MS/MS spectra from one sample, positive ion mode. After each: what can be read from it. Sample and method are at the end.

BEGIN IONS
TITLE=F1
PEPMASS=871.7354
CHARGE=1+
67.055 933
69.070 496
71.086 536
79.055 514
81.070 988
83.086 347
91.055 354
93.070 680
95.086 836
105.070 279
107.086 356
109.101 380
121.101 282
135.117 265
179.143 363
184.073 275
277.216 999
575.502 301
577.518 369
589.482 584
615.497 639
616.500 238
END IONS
Ion formula probably C53H100NaO7+. Another ion of the same compound would help confirm this. Estimated probability 0.69. Retention 5.1 min.

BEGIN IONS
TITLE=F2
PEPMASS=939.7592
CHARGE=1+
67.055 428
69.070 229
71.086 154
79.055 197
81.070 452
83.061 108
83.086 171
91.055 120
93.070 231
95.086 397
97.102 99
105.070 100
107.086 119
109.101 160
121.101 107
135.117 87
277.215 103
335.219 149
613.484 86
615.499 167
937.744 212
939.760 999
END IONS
Ion formula probably C57H104NaO8+. Another ion of the same compound would help confirm this. Estimated probability 0.52. Retention 5.1 min.

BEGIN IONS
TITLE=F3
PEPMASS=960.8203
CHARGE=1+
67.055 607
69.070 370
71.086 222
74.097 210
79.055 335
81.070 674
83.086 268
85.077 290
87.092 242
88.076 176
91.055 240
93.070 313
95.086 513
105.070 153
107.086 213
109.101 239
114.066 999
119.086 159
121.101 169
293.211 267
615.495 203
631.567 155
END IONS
By mass alone: 114.066 C4H8N3O+, 81.070 C6H9+, 67.055 C5H7+. No confident formula. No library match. Retention 5.2 min.

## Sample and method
Sample origin: Mus musculus
Instrument: Q Exactive
Preparation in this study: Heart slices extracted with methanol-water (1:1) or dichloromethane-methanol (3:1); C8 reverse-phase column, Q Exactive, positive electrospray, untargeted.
Extract: methanol-water (1:1)
Method: C8 column, positive mode, Q Exactive
Material: heart slices
Latitude and longitude as deposited: 35.19 N, 97.44 W
Treatment: vehicle
Title: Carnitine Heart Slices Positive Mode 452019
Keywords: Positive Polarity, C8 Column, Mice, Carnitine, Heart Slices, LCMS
